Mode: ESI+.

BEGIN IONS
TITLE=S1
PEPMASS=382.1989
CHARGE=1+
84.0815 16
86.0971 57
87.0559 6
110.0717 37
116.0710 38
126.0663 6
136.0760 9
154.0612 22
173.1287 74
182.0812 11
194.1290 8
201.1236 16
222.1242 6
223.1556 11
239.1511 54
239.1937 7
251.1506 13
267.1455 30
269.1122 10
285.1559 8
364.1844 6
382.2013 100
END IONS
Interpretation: By mass alone: 154.0612 C6H8N3O2+, 136.0760 C8H10NO+, 126.0663 C5H8N3O+, 116.0710 C5H10NO2+, 87.0559 C3H7N2O+, 86.0971 C5H12N+, 84.0815 C5H10N+. Possible markers: 86.0971 (leucine or isoleucine immonium), 84.0815 (lysine or pipecolate immonium). It comes off at 183 s.

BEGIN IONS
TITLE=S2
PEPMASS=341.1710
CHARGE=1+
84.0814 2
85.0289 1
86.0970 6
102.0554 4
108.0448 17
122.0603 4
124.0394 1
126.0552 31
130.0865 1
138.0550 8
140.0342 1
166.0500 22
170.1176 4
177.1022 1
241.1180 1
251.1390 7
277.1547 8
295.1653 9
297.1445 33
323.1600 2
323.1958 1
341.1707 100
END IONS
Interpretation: Likely metal adduct ion. It comes off at 183 s.

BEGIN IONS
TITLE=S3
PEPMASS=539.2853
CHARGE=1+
84.0814 5 C5H10N+
86.0971 9 C5H12N+
100.0763 7 C5H10NO+
110.0717 35 C5H8N3+
116.0711 8 C5H10NO2+
146.0813 8 C6H12NO3+
166.0613 15 C7H8N3O2+
178.0616 6 C8H8N3O2+
204.0772 4 C10H10N3O2+
221.1041 6 C10H13N4O2+
222.0875 20 C10H12N3O3+
223.1555 7
239.1141 39
251.1506 5
265.1300 5
267.1095 6 C11H15N4O4+
283.1402 100
293.1247 6
311.1346 34 C13H19N4O5+
323.1971 4 C17H27N2O4+
424.2193 37 C19H30N5O6+
539.2887 11 C24H39N6O8+ (precursor)
END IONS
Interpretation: Best ion formula, uncertain: C24H39N6O8+. It comes off at 184 s.

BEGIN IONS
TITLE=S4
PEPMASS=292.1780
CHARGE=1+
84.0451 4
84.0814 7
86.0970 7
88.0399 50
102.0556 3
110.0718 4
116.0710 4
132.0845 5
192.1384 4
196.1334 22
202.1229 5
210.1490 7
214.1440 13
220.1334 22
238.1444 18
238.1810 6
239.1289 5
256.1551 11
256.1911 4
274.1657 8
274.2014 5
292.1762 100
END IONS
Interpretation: By mass alone: 116.0710 C5H10NO2+, 102.0556 C4H8NO2+, 88.0399 C3H6NO2+, 86.0970 C5H12N+, 84.0814 C5H10N+, 84.0451 C4H6NO+. It comes off at 184 s.

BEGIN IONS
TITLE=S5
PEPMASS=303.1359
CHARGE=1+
84.0814 4
86.0970 9 C5H12N+
87.1003 3
95.0609 7 C5H7N2+
114.0551 3
116.0710 3
144.0657 6 C6H10NO3+
144.1021 5 C7H14NO2+
156.1749 4
157.1327 2
158.1178 12
158.1374 3
158.1542 2
162.0550 6 C9H8NO2+
195.0918 52 C13H11N2+
207.0918 8 C14H11N2+
224.0948 2
225.1023 7 C14H13N2O+
257.0921 19 C14H13N2O3+
267.1127 7 C16H15N2O2+
285.1234 100 C16H17N2O3+
303.1348 75 C16H19N2O4+ (precursor)
END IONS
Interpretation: Ion C16H19N2O4+, likely [M+H]+ of C16H18N2O4; structure open. This scan alone may not settle the call. It comes off at 186 s.
Structure candidates for C16H18N2O4 [M+H]+, most likely first: 0.38 Aspergillspin B, OCC(O)C(O)CC(O)c1nccc2c1[nH]c1ccccc12; 0.62 other

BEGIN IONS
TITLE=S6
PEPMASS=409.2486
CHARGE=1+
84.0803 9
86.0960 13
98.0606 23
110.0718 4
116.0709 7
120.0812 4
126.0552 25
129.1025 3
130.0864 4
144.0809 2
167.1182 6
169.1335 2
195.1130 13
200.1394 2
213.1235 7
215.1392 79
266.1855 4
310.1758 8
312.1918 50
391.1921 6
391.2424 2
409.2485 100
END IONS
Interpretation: By mass alone: 126.0552 C6H8NO2+, 120.0812 C8H10N+, 116.0709 C5H10NO2+, 98.0606 C5H8NO+, 86.0960 C5H12N+, 84.0803 C5H10N+. Possible markers: 86.0960 (leucine or isoleucine immonium). It comes off at 186 s.

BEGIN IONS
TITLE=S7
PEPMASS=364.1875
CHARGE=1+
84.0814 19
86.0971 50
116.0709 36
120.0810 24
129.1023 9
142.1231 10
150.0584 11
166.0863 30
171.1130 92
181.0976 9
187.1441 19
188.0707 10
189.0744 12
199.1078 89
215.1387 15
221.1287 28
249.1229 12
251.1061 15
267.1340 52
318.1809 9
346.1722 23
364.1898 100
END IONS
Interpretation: Candidate ion formulas, none certain: C18H26N3O5+ 0.51. If right, neutral C18H25N3O5, [M+H]+. If C18H26N3O5+: assigned ions: 318.1809 C17H24N3O3+, 267.1340 C13H19N2O4+, 249.1229 C13H17N2O3+, 221.1287 C12H17N2O2+, 215.1387 C10H19N2O3+, 199.1078 C9H15N2O3+, 188.0707 C11H10NO2+, 187.1441 C9H19N2O2+, 181.0976 C9H13N2O2+, 171.1130 C8H15N2O2+, 166.0863 C9H12NO2+, 142.1231 C8H16NO+, 129.1023 C6H13N2O+, 120.0810 C8H10N+, 116.0709 C5H10NO2+, 86.0971 C5H12N+, 84.0814 C5H10N+. It comes off at 187 s.

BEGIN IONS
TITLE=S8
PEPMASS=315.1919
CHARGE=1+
81.0705 1
83.0610 2
84.0813 2
86.0970 3 C5H12N+
111.0556 40 C5H7N2O+
116.0709 3 C5H10NO2+
129.1024 1
141.1274 1
157.0608 49 C6H9N2O3+
269.1503 2 C13H21N2O4+
269.1863 4 C14H25N2O3+
315.1915 100 C15H27N2O5+ (precursor)
END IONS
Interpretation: Best ion formula, uncertain: C15H27N2O5+. This scan alone may not settle the call. It comes off at 188 s.

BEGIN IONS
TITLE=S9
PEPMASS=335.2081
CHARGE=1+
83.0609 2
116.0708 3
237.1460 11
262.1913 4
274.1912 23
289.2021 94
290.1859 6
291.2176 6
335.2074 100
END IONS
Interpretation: Neutral losses: CH2O2 to 289.2021. Candidate ion formulas, none certain: C17H27N4O3+ 0.74; C16H31O7+ 0.10. If right, neutral C17H26N4O3, [M+H]+. If C17H27N4O3+: peaks explained: 291.2176 C16H27N4O+, 290.1859 C16H24N3O2+, 289.2021 C16H25N4O+, 274.1912 C16H24N3O+, 262.1913 C15H24N3O+. It comes off at 193 s.

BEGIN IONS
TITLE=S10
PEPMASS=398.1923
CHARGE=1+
110.0716 4 C5H8N3+
299.1398 1
307.1651 2
316.1655 15 C17H22N3O3+
317.1494 4 C17H21N2O4+
318.1812 2
319.1653 3 C17H23N2O4+
334.1761 18 C17H24N3O4+
337.1758 2
352.1867 67 C17H26N3O5+
354.2025 2
380.1808 3
398.1920 100 C18H28N3O7+ (precursor)
END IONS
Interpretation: Best ion formula, uncertain: C18H28N3O7+. It comes off at 193 s.

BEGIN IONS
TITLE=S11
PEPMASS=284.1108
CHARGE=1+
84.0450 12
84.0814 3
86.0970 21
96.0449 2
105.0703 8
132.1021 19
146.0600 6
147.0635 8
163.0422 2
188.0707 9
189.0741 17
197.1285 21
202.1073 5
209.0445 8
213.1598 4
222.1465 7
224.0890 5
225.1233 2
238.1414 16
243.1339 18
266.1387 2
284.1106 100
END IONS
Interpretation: Best ion formula, uncertain: C16H15N2O3+. The selected precursor is its M+1 isotope peak. It comes off at 195 s.

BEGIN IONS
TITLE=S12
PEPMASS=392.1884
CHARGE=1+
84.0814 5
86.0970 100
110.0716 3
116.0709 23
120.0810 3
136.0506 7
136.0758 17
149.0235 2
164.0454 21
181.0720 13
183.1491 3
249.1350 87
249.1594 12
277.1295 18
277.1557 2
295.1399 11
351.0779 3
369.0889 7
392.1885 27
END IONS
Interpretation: By mass alone: 116.0709 C5H10NO2+, 86.0970 C5H12N+. Possible markers: 86.0970 (leucine or isoleucine immonium). It comes off at 195 s.

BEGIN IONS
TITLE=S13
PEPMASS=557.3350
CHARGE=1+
84.0814 8 C5H10N+
86.0970 6 C5H12N+
98.0969 5 C6H12N+
112.1124 21 C7H14N+
116.0709 6 C5H10NO2+
129.1388 17 C7H17N2+
151.0755 6 C9H11O2+
155.1179 5 C8H15N2O+
163.0754 3
191.0703 65 C11H11O3+
222.1128 4 C12H16NO3+
247.1443 4 C14H19N2O2+
248.1282 16 C14H18NO3+
293.1853 4 C16H25N2O3+
319.1651 4 C17H23N2O4+
319.2024 5 C18H27N2O3+
376.2223 4 C20H30N3O4+
378.2393 7 C20H32N3O4+
393.2465 10 C29H31N+•
393.2891 2
540.3090 4 C30H42N3O6+
557.3340 100 C30H45N4O6+ (precursor)
END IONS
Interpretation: Best ion formula, uncertain: C30H45N4O6+. It comes off at 196 s.

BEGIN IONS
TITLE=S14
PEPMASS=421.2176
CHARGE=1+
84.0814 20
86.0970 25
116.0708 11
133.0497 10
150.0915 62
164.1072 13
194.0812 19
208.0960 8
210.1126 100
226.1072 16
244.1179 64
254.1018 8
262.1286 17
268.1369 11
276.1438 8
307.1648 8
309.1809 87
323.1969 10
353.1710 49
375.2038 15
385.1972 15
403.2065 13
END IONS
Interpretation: Neutral losses: H2O to 403.2065, 2 H2O to 385.1972. Candidate ion formulas, none certain: C18H33N2O9+ 0.71. If right, neutral C18H32N2O9, [M+H]+. If C18H33N2O9+: peaks explained: 403.2065 C18H31N2O8+, 385.1972 C18H29N2O7+, 353.1710 C17H25N2O6+, 323.1969 C17H27N2O4+, 309.1809 C16H25N2O4+, 307.1648 C16H23N2O4+, 276.1438 C12H22NO6+, 262.1286 C11H20NO6+, 244.1179 C11H18NO5+, 226.1072 C11H16NO4+, 210.1126 C11H16NO3+, 194.0812 C10H12NO3+, 164.1072 C10H14NO+, 150.0915 C9H12NO+, 133.0497 C5H9O4+, 116.0708 C5H10NO2+, 86.0970 C5H12N+, 84.0814 C5H10N+. It comes off at 196 s.

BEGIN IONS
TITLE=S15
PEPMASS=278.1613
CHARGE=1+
84.0813 2 C5H10N+
86.0970 6 C5H12N+
105.0704 2 C8H9+
116.0710 2 C5H10NO2+
119.0856 2 C9H11+
136.0619 22 C5H6N5+
161.0961 3
162.0550 4 C9H8NO2+
164.0565 2 C6H6N5O+
178.0724 3 C7H8N5O+
179.1066 3
189.0909 2
197.1173 2
204.0656 3 C9H8N4O2+•
207.1016 4 C10H13N3O2+•
225.1122 3
232.0604 3
243.1223 2
250.0706 2
260.0919 2
260.1493 13
278.1610 100 C13H20N5O2+ (precursor)
END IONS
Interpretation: Best ion formula, uncertain: C13H20N5O2+. It comes off at 196 s.

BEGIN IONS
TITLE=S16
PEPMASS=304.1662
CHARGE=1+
116.0709 4 C5H10NO2+
118.0501 42 C4H8NO3+
127.0868 6 C6H11N2O+
130.0652 10 C9H8N+
132.0809 15 C9H10N+
144.0808 20 C10H10N+
146.0600 10 C9H8NO+
159.0917 46 C10H11N2+
170.0600 12 C11H8NO+
188.0706 100 C11H10NO2+
205.0972 70 C11H13N2O2+
258.1660 3
259.1439 3
287.1389 31 C16H19N2O3+
304.1671 22 C16H22N3O3+ (precursor)
END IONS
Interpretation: Likely Val-trp, CC(C)C(N)C(=O)NC(Cc1c[nH]c2ccccc12)C(=O)O or a close isomer (C16H21N3O3, [M+H]+). Likely class: Carboxylic acids and derivatives. It comes off at 196 s.
Structure candidates for C16H21N3O3 [M+H]+, most likely first: 0.25 Val-trp, CC(C)C(N)C(=O)NC(Cc1c[nH]c2ccccc12)C(=O)O; 0.09 tryptophylvaline, CC(C)C(NC(=O)C(N)Cc1c[nH]c2ccccc12)C(=O)O; 0.66 other

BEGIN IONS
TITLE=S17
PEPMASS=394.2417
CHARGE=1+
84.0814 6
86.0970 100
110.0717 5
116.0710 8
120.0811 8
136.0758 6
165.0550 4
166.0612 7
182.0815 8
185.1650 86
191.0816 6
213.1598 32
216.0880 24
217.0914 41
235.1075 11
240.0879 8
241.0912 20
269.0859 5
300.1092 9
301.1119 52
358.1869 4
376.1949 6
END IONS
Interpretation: By mass alone: 120.0811 C8H10N+, 116.0710 C5H10NO2+, 86.0970 C5H12N+, 84.0814 C5H10N+. Possible markers: 86.0970 (leucine or isoleucine immonium). It comes off at 198 s.

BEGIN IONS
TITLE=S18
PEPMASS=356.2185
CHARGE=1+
84.0814 1 C5H10N+
86.0970 2 C5H12N+
95.0609 7 C5H7N2+
110.0717 25 C5H8N3+ histidine immonium
112.0873 2 C5H10N3+
116.0710 1 C5H10NO2+
136.0507 3 C6H6N3O+
136.0869 2 C7H10N3+
152.0819 11 C7H10N3O+
154.0975 2 C7H12N3O+
156.0768 8 C6H10N3O2+
180.0768 2 C8H10N3O2+
198.0874 7 C8H12N3O3+ (piece *n1cnc(CC(NC(C)=O)C(=O)O)c1)
253.1369 6
253.1910 5 C14H25N2O2+
268.2021 32 C14H26N3O2+
294.2176 2 C16H28N3O2+
310.2125 19 C16H28N3O3+
312.2047 2
314.2074 18 C15H28N3O4+
338.2073 5 C17H28N3O4+
356.2180 100 C17H30N3O5+ (precursor)
END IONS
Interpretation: Likely N(alpha)-acetyl-N(tele)-(1,4-dihydroxynonan-3-yl)-histidine, CCCCCC(O)C(CCO)n1cnc(CC(NC(C)=O)C(=O)O)c1 (C17H29N3O5, [M+H]+). It comes off at 198 s.
Structure candidates for C17H29N3O5 [M+H]+, most likely first: 0.75 N(alpha)-acetyl-N(tele)-(1,4-dihydroxynonan-3-yl)-histidine, CCCCCC(O)C(CCO)n1cnc(CC(NC(C)=O)C(=O)O)c1; 0.25 other

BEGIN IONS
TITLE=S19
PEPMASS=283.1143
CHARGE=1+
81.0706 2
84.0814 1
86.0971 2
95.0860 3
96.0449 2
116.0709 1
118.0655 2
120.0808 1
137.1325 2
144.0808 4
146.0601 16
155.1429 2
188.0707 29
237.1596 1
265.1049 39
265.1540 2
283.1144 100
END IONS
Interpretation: Neutral losses: H2O to 265.1049. By mass alone: 95.0860 C7H11+, 81.0706 C6H9+. It comes off at 198 s.

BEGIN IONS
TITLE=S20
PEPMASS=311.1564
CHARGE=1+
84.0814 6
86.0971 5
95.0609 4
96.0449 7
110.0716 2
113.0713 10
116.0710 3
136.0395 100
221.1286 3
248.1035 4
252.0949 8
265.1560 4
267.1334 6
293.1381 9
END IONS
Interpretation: By mass alone: 113.0713 C5H9N2O+, 96.0449 C5H6NO+, 86.0971 C5H12N+, 84.0814 C5H10N+. It comes off at 199 s.

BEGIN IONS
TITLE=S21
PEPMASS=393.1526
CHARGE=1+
86.0970 4
116.0708 4
120.0810 4 C8H10N+
166.0862 5 C9H12NO2+
182.1288 5 C9H16N3O+
183.1128 4 C9H15N2O2+
200.1395 3
204.0879 9
216.0880 100
230.1036 8
234.0969 2
240.0879 36
246.0981 7
258.0985 5
268.0829 6
272.1140 6
300.1091 97 C14H14N5O3+
333.1304 4 C14H17N6O4+
343.1146 3
361.1253 7 C15H17N6O5+
375.1407 6 C16H19N6O5+
393.1529 31 C16H21N6O6+ (precursor)
END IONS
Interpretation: Tentatively COC(=O)NC(C(=O)OC)C(O)Cc1c(C)nc2n(C)c3nc[nH]c3c(=O)n12 (C16H20N6O6, [M+H]+). This scan alone may not settle the call. It comes off at 200 s.
Structure candidates for C16H20N6O6 [M+H]+, most likely first: 0.60 COC(=O)NC(C(=O)OC)C(O)Cc1c(C)nc2n(C)c3nc[nH]c3c(=O)n12; 0.40 other

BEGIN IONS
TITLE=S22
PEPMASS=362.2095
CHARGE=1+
86.0970 18 C5H12N+
116.0709 100 C5H10NO2+
120.0810 85 C8H10N+
150.0583 2
185.1650 12 C10H21N2O+
213.1598 6 C11H21N2O2+
219.1493 60 C13H19N2O+
247.1441 17 C14H19N2O2+
249.1266 2
321.0672 3
339.0784 4
344.2429 3
362.2060 14 C19H28N3O4+ (precursor)
END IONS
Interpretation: Tentatively Phe-Val-Pro, CC(C)C(NC(=O)C(N)Cc1ccccc1)C(=O)N1CCCC1C(=O)O or a related isomer (C19H27N3O4, [M+H]+). It comes off at 200 s.
Structure candidates for C19H27N3O4 [M+H]+, most likely first: 0.09 Phe-Val-Pro, CC(C)C(NC(=O)C(N)Cc1ccccc1)C(=O)N1CCCC1C(=O)O; 0.07 Val-Phe-Pro, CC(C)C(N)C(=O)NC(Cc1ccccc1)C(=O)N1CCCC1C(=O)O; 0.84 other

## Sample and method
Organism or sample type: Mus musculus
Acquired on: Q Exactive
Preparation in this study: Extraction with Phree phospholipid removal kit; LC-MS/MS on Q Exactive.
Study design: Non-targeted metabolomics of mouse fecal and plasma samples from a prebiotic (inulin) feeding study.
Sample: treatment: inulin prebiotic; extract: Phree phospholipid removal kit; material: feces
Data set: Plasma and Fecal Samples
